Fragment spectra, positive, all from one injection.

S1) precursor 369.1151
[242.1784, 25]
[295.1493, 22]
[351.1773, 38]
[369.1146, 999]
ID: Ion formula C15H22NaO9+; adduct and structure open. A better scan would help confirm this. tR 2.0 min.

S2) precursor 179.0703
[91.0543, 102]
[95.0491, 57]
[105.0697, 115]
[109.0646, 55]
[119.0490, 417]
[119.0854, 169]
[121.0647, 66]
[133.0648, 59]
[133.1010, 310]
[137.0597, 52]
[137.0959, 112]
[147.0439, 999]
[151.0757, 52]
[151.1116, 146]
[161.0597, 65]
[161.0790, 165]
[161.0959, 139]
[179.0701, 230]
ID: Tentatively Methyl 4-hydroxycinnamate, COC(=O)C=Cc1ccc(O)cc1 or a related isomer (C10H10O3, [M+H]+). tR 1.9 min.
Peaks:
m/z 91.0543 C7H7+ (C3H4O3 lost)
m/z 95.0491 C6H7O+ (C4H4O2 lost)
m/z 105.0697 C8H9+ (C2H2O3 lost)
m/z 109.0646 C7H9O+ (C3H2O2 lost)
m/z 119.0490 C8H7O+ (C2H4O2 lost)
m/z 121.0647 C8H9O+ (C2H2O2 lost)
m/z 133.0648 C9H9O+ (CH2O2 lost)
m/z 137.0597 C8H9O2+ (C2H2O lost)
m/z 147.0439 C9H7O2+ (CH4O lost)
m/z 151.0757 C9H11O2+ (CO lost)
m/z 161.0597 C10H9O2+ (H2O lost)
m/z 179.0701 C10H11O3+ (precursor)
Possible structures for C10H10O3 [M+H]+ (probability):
Methyl 4-hydroxycinnamate, COC(=O)C=Cc1ccc(O)cc1 (0.34)
Coniferyl aldehyde, COc1cc(C=CC=O)ccc1O (0.07)
other (0.59)

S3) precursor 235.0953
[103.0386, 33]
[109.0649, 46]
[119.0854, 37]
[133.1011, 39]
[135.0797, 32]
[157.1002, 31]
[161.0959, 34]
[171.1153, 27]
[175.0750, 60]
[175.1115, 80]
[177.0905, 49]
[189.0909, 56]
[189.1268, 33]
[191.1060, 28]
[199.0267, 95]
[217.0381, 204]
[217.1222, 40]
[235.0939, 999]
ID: Losses from the precursor: CO2 to 191.1060, CH2O2 to 189.0909, C2H4O2 to 175.0750, C2H2O3 to 161.0959. Low-mass fragments fit 133.1011 C10H13+, 119.0854 C9H11+, 109.0649 C7H9O+, 103.0386 C4H7O3+. Formula: undetermined. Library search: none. tR 1.9 min.

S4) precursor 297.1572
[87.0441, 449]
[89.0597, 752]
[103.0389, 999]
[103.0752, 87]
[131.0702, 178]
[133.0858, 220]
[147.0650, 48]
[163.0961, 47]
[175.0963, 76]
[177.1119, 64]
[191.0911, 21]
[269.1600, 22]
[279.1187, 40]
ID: Probably not a sample metabolite as such: magnesium adduct ion, MgC17H23NO2+. tR 1.9 min.

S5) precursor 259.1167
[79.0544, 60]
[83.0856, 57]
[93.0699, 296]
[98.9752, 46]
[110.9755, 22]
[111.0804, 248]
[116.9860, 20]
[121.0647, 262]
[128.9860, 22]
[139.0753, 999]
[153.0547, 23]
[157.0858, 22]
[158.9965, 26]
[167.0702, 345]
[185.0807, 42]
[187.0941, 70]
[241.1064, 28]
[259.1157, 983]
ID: Formula candidates: C12H19O6+, score 0.82. The first would be C12H18O6 as [M+H]+. If C12H19O6+: main product ions: 185.0807 C9H13O4+, 167.0702 C9H11O3+, 139.0753 C8H11O2+, 121.0647 C8H9O+, 111.0804 C7H11O+, 93.0699 C7H9+, 83.0856 C6H11+, 79.0544 C6H7+. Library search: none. tR 2.1 min.

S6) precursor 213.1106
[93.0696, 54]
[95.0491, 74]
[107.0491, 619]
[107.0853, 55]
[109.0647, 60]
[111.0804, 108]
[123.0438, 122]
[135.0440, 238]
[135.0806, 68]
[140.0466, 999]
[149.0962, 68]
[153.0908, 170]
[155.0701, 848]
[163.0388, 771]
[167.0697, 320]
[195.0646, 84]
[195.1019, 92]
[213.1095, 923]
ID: Losses from the precursor: C2H6O to 167.0697. Low-mass fragments fit 155.0701 C8H11O3+, 149.0962 C10H13O+, 123.0438 C7H7O2+, 111.0804 C7H11O+, 109.0647 C7H9O+, 107.0853 C8H11+, 107.0491 C7H7O+, 95.0491 C6H7O+, 93.0696 C7H9+. Formula: undetermined. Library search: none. tR 2.0 min.

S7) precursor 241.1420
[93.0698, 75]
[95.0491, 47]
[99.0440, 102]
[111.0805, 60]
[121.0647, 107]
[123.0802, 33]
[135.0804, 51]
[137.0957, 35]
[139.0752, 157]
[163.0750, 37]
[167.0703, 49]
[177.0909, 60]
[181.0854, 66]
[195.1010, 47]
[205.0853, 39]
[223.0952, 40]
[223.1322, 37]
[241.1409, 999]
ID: Losses from the precursor: H2O to 223.1322, C2H6O to 195.1010. Low-mass fragments fit 167.0703 C9H11O3+, 137.0957 C9H13O+, 121.0647 C8H9O+, 111.0805 C7H11O+, 99.0440 C5H7O2+, 95.0491 C6H7O+, 93.0698 C7H9+. Formula: undetermined. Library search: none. tR 2.0 min.

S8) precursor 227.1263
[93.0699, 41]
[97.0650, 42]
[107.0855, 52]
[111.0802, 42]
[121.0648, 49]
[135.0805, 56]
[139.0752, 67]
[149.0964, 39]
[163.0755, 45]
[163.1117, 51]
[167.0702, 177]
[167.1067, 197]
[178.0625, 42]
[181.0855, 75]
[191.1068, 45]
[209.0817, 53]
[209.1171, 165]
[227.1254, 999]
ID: Losses from the precursor: C2H6O to 181.0855. Low-mass fragments fit 167.1067 C10H15O2+, 167.0702 C9H11O3+, 163.1117 C11H15O+, 149.0964 C10H13O+, 121.0648 C8H9O+, 111.0802 C7H11O+, 107.0855 C8H11+, 97.0650 C6H9O+, 93.0699 C7H9+. Formula: undetermined. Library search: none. tR 2.1 min.

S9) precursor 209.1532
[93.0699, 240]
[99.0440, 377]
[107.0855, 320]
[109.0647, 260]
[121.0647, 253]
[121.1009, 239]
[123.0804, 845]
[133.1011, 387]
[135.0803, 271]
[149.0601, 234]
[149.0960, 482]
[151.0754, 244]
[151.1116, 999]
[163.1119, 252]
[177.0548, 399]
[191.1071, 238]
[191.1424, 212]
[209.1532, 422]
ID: Ion C13H21O2+, likely [M+H]+ of C13H20O2; structure open. tR 1.8 min.
Peaks:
m/z 93.0699 C7H9+
m/z 99.0440 C5H7O2+
m/z 107.0855 C8H11+
m/z 109.0647 C7H9O+
m/z 121.0647 C8H9O+ (C5H12O lost)
m/z 121.1009 C9H13+ (C4H8O2 lost)
m/z 133.1011 C10H13+ (C3H8O2 lost)
m/z 149.0960 C10H13O+ (C3H8O lost)
m/z 151.0754 C9H11O2+ (C4H10 lost)
m/z 151.1116 C10H15O+ (C3H6O lost)
m/z 163.1119 C11H15O+ (C2H6O lost)
m/z 191.1424 C13H19O+ (H2O lost)
m/z 209.1532 C13H21O2+ (precursor)

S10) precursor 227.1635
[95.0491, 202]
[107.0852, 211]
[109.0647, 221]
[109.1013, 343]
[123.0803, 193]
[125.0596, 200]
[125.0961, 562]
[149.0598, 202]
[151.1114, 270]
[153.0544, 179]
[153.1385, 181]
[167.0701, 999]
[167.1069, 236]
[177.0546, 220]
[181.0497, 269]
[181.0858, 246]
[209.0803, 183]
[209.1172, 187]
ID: Ion C13H23O3+, likely [M+H]+ of C13H22O3; structure open. tR 2.0 min.
Peaks:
m/z 95.0491 C6H7O+
m/z 107.0852 C8H11+
m/z 109.0647 C7H9O+
m/z 109.1013 C8H13+
m/z 125.0596 C7H9O2+
m/z 151.1114 C10H15O+ (C3H8O2 lost)
m/z 167.1069 C10H15O2+ (C3H8O lost)

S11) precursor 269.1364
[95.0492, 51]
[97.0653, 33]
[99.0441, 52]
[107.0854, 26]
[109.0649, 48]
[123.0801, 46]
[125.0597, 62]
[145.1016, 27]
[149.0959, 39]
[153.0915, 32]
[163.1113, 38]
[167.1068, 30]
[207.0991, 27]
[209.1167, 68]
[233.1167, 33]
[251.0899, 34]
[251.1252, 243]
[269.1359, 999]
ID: Ion formula probably C12H22NaO5+. A better scan would help confirm this. tR 2.0 min.
Peaks:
m/z 95.0492 C6H7O+
m/z 97.0653 C6H9O+
m/z 99.0441 C5H7O2+
m/z 107.0854 C8H11+
m/z 109.0649 C7H9O+
m/z 125.0597 C7H9O2+
m/z 145.1016 C11H13+
m/z 149.0959 C10H13O+
m/z 153.0915 C9H13O2+
m/z 163.1113 C11H15O+
m/z 167.1068 C10H15O2+
m/z 207.0991 C10H16NaO3+ (C2H6O2 lost)
m/z 209.1167 C12H17O3+ (H5NaO2 lost)
m/z 251.1252 C12H20NaO4+ (H2O lost)
m/z 269.1359 C12H22NaO5+ (precursor)

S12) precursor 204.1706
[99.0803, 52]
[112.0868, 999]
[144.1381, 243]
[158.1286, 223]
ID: Ion formula probably C9H22N3O2+. tR 1.9 min.
Peaks:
m/z 99.0803 C6H11O+
m/z 112.0868 C5H10N3+ (C4H12O2 lost)
m/z 144.1381 C8H18NO+ (CH4N2O lost)
m/z 158.1286 C7H16N3O+ (C2H6O lost)
Possible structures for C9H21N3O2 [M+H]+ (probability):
2-(4,4-diethoxybutyl)guanidine, CCOC(CCCN=C(N)N)OCC (0.42)
other (0.58)

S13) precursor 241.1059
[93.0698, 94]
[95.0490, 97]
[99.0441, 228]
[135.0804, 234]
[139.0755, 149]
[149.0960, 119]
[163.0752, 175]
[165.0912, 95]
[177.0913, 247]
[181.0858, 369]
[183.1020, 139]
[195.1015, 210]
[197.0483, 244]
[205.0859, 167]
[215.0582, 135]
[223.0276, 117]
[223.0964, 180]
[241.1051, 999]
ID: Losses from the precursor: H2O to 223.0964, 2 H2O to 205.0859, CH2O2 to 195.1015, C2H4O2 to 181.0858. Low-mass fragments fit 165.0912 C10H13O2+, 149.0960 C10H13O+, 139.0755 C8H11O2+, 99.0441 C5H7O2+, 95.0490 C6H7O+, 93.0698 C7H9+. Formula: undetermined. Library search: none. tR 1.8 min.

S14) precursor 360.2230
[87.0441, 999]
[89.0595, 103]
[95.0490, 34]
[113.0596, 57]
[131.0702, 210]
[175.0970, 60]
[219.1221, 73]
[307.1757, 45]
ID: Low-mass fragments fit 131.0702 C6H11O3+, 113.0596 C6H9O2+, 89.0595 C4H9O2+, 87.0441 C4H7O2+. Formula: undetermined. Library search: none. tR 2.0 min.

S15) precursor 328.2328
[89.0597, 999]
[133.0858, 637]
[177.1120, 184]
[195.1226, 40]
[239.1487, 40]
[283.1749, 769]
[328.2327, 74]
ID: Tentatively CCOCCOCCOCCOCCOCCOCCO (C14H30O7, [M+NH4]+). Likely class: Organooxygen compounds. tR 1.8 min.
Peaks:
m/z 89.0597 C4H9O2+
m/z 133.0858 C6H13O3+
m/z 177.1120 C8H17O4+
m/z 195.1226 C8H19O5+
m/z 283.1749 C12H27O7+ (C2H7N lost)
m/z 328.2327 C14H34NO7+ (precursor)
Possible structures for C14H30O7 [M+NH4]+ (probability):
CCOCCOCCOCCOCCOCCOCCO (0.63)
other (0.37)

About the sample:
Source given for the study: Homo sapiens
Mass spectrometer: Q Exactive
Setting: house
Material: surface swab
Extract: ethanol
Data set: Homechem LCMS data
Tags: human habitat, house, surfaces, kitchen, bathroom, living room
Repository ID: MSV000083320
